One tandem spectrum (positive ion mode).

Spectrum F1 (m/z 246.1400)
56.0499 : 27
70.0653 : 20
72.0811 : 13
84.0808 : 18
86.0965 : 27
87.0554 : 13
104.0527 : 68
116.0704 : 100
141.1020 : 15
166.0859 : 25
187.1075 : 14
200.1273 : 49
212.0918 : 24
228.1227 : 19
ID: By mass alone: 87.0554 C3H7N2O+. Retention time: 0.6 min.

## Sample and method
Sample origin: Mus musculus
Acquired on: Q Exactive
Sample metadata: extract: methanol-water (1:1); time: post stress; treatment: BBS (control); method: C18 reverse phase, positive mode, Q Exactive; latitude and longitude as deposited: 42.06 N, 87.67 W; sleep: sleep deprivation; material: stool; strain: C57BL/6N
Dataset: ONR Primary - Stool
MassIVE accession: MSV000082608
